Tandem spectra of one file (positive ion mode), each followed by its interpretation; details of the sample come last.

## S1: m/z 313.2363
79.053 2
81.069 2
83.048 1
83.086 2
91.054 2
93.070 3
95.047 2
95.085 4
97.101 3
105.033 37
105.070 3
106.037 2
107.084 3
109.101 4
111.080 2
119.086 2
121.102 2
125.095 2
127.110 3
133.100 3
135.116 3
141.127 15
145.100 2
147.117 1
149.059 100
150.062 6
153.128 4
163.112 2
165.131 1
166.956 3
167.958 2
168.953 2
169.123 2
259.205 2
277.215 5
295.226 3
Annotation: The ion is C18H33O4+. A better scan would help confirm this. Estimated probability 0.90. Retention time: 5.0 min.
Annotated peaks: 277.215 C18H29O2+ (loss of 2 H2O) | 149.059 C9H9O2+ | 141.127 C9H17O+ | 109.101 C8H13+ | 105.033 C7H5O+ | 95.085 C7H11+

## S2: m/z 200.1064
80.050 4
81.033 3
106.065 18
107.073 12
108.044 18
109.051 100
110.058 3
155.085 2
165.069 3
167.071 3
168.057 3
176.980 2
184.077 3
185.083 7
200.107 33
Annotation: [M+H]+ of C13H13NO; a weak lead is 3-(4-methylanilino)phenol, Cc1ccc(Nc2cccc(O)c2)cc1 or something close to it. Likely class: Benzene and substituted derivatives. Estimated probability 0.51. Retention time: 5.1 min.
Annotated peaks: 200.107 C13H14NO+ (precursor) | 108.044 C6H6NO+ (loss of C7H8) | 106.065 C7H8N+ (loss of C6H6O)

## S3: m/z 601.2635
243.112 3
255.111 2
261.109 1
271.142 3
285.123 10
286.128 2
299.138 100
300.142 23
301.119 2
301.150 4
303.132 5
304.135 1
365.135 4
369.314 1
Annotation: Likely formula C33H36N4O7 ([M+H]+, ion C33H37N4O7+). Likely class: Tetrapyrroles and derivatives. A better scan would help confirm this. Estimated probability 0.84. Retention time: 5.1 min.
Annotated peaks: 365.135 C17H21N2O7+ | 301.150 C12H21N4O5+

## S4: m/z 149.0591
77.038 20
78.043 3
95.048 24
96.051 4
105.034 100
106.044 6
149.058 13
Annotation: The ion is C9H9O2+. A better scan would help confirm this. Estimated probability 0.96. Retention time: 5.1 min.
Annotated peaks: 105.034 C7H5O+ (loss of C2H4O) | 95.048 C6H7O+ (loss of C3H2O) | 77.038 C6H5+ (loss of C3H4O2)
Ranked candidates: 2-Hydroxyethyl benzoate, O=C(OCCO)c1ccccc1 as [M+H-H2O]+: 0.22 | Vinyl benzoate, C=COC(=O)c1ccccc1 as [M+H]+: 0.15 | none of these: 0.63

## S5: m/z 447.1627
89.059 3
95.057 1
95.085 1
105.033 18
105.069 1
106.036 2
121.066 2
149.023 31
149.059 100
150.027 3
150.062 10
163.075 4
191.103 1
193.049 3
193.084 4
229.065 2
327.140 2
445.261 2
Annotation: Likely formula C23H26O9 ([M+H]+, ion C23H27O9+). Likely class: Benzene and substituted derivatives. Estimated probability 0.70. Retention time: 5.1 min.
Annotated peaks: 163.075 C10H11O2+ | 149.059 C9H9O2+ | 149.023 C8H5O3+ | 105.033 C7H5O+
Ranked candidates for C23H26O9 [M+H]+: O=C(OCCOCCOCCOCCOC(=O)c1ccccc1C(=O)O)c1ccccc1 (in silico): 0.13 | O=C(OCCOCCOC(=O)c1ccccc1C(=O)OCCOCCO)c1ccccc1 (in silico): 0.06 | none of these: 0.81

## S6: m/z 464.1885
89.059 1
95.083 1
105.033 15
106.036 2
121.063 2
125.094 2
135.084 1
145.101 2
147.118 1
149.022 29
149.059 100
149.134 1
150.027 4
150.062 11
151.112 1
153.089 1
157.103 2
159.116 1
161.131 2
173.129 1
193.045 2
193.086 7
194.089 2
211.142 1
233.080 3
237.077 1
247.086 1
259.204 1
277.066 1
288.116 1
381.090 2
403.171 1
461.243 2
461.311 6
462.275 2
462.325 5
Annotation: Likely formula C23H26O9 ([M+NH4]+, ion C23H30NO9+). A better scan would help confirm this. Estimated probability 0.82. Retention time: 5.2 min.
Annotated peaks: 193.086 C11H13O3+ | 149.059 C9H9O2+ | 149.022 C8H5O3+ | 105.033 C7H5O+
Ranked candidates for C23H26O9 [M+NH4]+: O=C(OCCOCCOC(=O)c1ccccc1C(=O)OCCOCCO)c1ccccc1 (in silico): 0.07 | O=C(OCCOCCOCCOCCOC(=O)c1ccccc1C(=O)O)c1ccccc1 (in silico): 0.06 | none of these: 0.87

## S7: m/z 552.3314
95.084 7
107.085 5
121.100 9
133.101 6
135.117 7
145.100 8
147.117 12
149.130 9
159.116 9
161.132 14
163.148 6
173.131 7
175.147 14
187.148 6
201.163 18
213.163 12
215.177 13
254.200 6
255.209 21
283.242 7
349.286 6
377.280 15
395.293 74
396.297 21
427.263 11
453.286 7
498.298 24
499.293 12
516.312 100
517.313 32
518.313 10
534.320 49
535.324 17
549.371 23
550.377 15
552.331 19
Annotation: Tentative composition C30H50NO6S+. A better scan would help confirm this. Estimated probability 0.68. Retention time: 5.2 min.
Annotated peaks: 552.331 C30H50NO6S+ (precursor) | 516.312 C30H46NO4S+ (loss of 2 H2O) | 499.293 C30H43O4S+ (loss of 2 H2O + NH3) | 453.286 C29H41O2S+ (loss of CH9NO4) | 395.293 C27H39O2+ | 349.286 C26H37+ | 283.242 C21H31+ | 255.209 C19H27+ | 213.163 C16H21+ | 201.163 C15H21+ | 187.148 C14H19+ | 175.147 C13H19+ | 173.131 C13H17+ | 163.148 C12H19+ | 161.132 C12H17+ | 159.116 C12H15+ | 147.117 C11H15+ | 145.100 C11H13+ | 135.117 C10H15+ | 133.101 C10H13+ | 121.100 C9H13+ | 107.085 C8H11+ | 95.084 C7H11+

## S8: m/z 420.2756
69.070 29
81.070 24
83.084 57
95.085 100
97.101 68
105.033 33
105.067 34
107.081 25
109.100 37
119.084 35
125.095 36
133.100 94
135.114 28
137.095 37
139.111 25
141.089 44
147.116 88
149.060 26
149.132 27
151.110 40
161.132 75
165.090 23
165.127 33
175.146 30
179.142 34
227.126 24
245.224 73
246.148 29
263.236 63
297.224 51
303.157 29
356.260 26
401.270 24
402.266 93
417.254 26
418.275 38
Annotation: Tentative composition C24H38NO5+. Estimated probability 0.80. Retention time: 5.2 min.
Annotated peaks: 402.266 C24H36NO4+ (loss of H2O) | 356.260 C23H34NO2+ (loss of CH2O2 + H2O) | 303.157 C18H23O4+ | 297.224 C21H29O+ | 263.236 C18H31O+ | 246.148 C15H20NO2+ | 227.126 C12H19O4+ | 179.142 C12H19O+ | 165.127 C11H17O+ | 165.090 C10H13O2+ | 161.132 C12H17+ | 149.132 C11H17+ | 149.060 C9H9O2+ | 147.116 C11H15+ | 139.111 C9H15O+ | 137.095 C9H13O+ | 133.100 C10H13+ | 125.095 C8H13O+ | 119.084 C9H11+ | 105.033 C7H5O+ | 97.101 C7H13+ | 95.085 C7H11+ | 83.084 C6H11+ | 81.070 C6H9+ | 69.070 C5H9+

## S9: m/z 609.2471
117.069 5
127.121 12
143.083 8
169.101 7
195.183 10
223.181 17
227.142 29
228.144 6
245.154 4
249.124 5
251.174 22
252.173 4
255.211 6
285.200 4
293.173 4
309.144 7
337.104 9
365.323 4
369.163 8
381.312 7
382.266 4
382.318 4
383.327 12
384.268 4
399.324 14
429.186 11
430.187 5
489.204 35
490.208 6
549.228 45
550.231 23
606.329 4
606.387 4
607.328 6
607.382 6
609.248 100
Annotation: Likely formula C28H42O13 ([M+Na]+, ion C28H42NaO13+). A better scan would help confirm this. Estimated probability 0.87. Retention time: 5.3 min.
Annotated peaks: 609.248 C28H42NaO13+ (precursor) | 549.228 C26H38NaO11+ (loss of C2H4O2) | 489.204 C22H33O12+ | 429.186 C22H30NaO7+ | 309.144 C18H22NaO3+ | 249.124 C16H18NaO+

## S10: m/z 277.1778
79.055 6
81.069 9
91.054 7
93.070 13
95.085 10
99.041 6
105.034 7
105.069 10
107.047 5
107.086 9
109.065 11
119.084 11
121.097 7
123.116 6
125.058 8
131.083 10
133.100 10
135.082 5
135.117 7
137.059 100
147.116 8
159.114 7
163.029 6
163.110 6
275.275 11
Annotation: Tentatively 6-Acetoxydihydrotheaspirane, CC(=O)OC1(C)CCCC(C)(C)C12CCC(C)O2 (C15H26O3, [M+Na]+). A better scan would help confirm this. Estimated probability 0.55. Retention time: 5.3 min.
Annotated peaks: 163.110 C9H16NaO+ | 135.082 C9H11O+ | 125.058 C5H10NaO2+ | 109.065 C7H9O+ | 107.086 C8H11+ | 107.047 C5H8NaO+ | 105.034 C7H5O+ | 99.041 C3H8NaO2+ | 93.070 C7H9+ | 79.055 C6H7+
Ranked candidates for C15H26O3 [M+Na]+: 6-Acetoxydihydrotheaspirane, CC(=O)OC1(C)CCCC(C)(C)C12CCC(C)O2: 0.55 | none of these: 0.45

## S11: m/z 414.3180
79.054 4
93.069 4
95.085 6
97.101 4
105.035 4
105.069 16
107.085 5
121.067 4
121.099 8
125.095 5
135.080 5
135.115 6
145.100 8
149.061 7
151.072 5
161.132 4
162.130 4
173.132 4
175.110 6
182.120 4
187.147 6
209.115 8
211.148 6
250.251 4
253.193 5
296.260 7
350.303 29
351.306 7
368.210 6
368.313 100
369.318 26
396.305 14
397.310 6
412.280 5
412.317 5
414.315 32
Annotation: Likely formula C23H43NO5 ([M+H]+, ion C23H44NO5+). A better scan would help confirm this. Estimated probability 0.76. Retention time: 5.3 min.
Annotated peaks: 368.313 C22H42NO3+ (loss of CH2O2) | 350.303 C22H40NO2+ (loss of CH2O2 + H2O) | 296.260 C18H34NO2+ | 211.148 C16H19+ | 187.147 C14H19+ | 173.132 C13H17+ | 149.061 C9H9O2+ | 145.100 C11H13+ | 135.080 C9H11O+ | 125.095 C8H13O+ | 121.067 C8H9O+ | 107.085 C8H11+ | 105.069 C8H9+ | 95.085 C7H11+ | 79.054 C6H7+

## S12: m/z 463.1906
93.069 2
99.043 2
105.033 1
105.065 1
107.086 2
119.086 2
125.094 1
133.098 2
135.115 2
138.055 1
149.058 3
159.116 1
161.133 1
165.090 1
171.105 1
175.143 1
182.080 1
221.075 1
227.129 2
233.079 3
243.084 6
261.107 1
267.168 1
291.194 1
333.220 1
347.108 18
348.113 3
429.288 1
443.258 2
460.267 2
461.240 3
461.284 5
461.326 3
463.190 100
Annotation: Tentative composition C22H32NaO9+. A better scan would help confirm this. Estimated probability 0.70. Retention time: 5.4 min.
Annotated peaks: 463.190 C22H32NaO9+ (precursor) | 347.108 C16H20NaO7+ | 227.129 C12H19O4+ | 161.133 C12H17+ | 149.058 C7H10NaO2+ | 125.094 C6H14NaO+ | 119.086 C9H11+ | 107.086 C8H11+

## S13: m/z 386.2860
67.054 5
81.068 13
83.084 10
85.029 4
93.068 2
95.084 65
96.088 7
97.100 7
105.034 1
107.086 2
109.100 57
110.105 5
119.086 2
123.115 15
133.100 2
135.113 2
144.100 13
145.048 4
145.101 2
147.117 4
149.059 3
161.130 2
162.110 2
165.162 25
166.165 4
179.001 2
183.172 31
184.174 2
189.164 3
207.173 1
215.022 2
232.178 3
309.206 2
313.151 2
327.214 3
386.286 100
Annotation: Small ions: 97.100 C7H13+, 83.084 C6H11+. Retention time: 5.5 min.

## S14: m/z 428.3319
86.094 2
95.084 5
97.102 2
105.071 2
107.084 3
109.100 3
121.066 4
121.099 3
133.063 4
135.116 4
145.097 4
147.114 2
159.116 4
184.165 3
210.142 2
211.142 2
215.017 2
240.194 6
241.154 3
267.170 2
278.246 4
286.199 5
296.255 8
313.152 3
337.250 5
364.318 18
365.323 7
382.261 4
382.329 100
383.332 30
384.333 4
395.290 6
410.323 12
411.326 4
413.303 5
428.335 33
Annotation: Neutral losses: H2O to 410.323, CH2O2 to 382.329, CH2O2 + H2O to 364.318. Retention time: 5.5 min.

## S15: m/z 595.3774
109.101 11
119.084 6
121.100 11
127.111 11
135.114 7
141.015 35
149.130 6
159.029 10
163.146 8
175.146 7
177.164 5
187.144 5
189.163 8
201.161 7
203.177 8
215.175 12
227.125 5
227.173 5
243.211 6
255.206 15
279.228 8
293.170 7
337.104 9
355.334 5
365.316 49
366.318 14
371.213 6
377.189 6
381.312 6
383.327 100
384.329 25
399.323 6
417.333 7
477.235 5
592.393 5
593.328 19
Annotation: Tentatively Trp-CA, CC(CCC(=O)NC(Cc1c[nH]c2ccccc12)C(=O)O)C1CCC2C3C(O)CC4CC(O)CCC4(C)C3CC(O)C12C (C35H50N2O6, [M+H]+). Likely class: Steroids and steroid derivatives. A better scan would help confirm this. Estimated probability 0.64. Retention time: 5.5 min.
Annotated peaks: 383.327 C22H43N2O3+ | 381.312 C22H41N2O3+ | 377.189 C23H25N2O3+ | 365.316 C22H41N2O2+ | 337.104 C20H17O5+ | 293.170 C12H25N2O6+ | 279.228 C13H31N2O4+ | 255.206 C14H27N2O2+ | 243.211 C18H27+ | 227.125 C7H19N2O6+ | 215.175 C11H23N2O2+ | 203.177 C10H23N2O2+ | 201.161 C10H21N2O2+ | 187.144 C9H19N2O2+ | 177.164 C13H21+ | 175.146 C8H19N2O2+ | 163.146 C7H19N2O2+ | 159.029 C6H7O5+ | 149.130 C6H17N2O2+ | 135.114 C5H15N2O2+ | 127.111 C8H15O+ | 121.100 C9H13+ | 119.084 C9H11+ | 109.101 C8H13+
Ranked candidates for C35H50N2O6 [M+H]+: Trp-CA, CC(CCC(=O)NC(Cc1c[nH]c2ccccc12)C(=O)O)C1CCC2C3C(O)CC4CC(O)CCC4(C)C3CC(O)C12C: 0.64 | none of these: 0.36

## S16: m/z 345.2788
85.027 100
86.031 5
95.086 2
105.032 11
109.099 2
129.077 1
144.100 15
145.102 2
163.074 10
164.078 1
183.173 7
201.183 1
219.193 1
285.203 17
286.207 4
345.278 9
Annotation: Tentative formulas, best first: C23H37O2+, score 0.59. If C23H37O2+: fragments: 183.173 C12H23O+, 163.074 C10H11O2+, 85.027 C4H5O2+. Retention time: 5.7 min.

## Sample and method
Organism: Homo sapiens
Mass spectrometer: maXis
Preparation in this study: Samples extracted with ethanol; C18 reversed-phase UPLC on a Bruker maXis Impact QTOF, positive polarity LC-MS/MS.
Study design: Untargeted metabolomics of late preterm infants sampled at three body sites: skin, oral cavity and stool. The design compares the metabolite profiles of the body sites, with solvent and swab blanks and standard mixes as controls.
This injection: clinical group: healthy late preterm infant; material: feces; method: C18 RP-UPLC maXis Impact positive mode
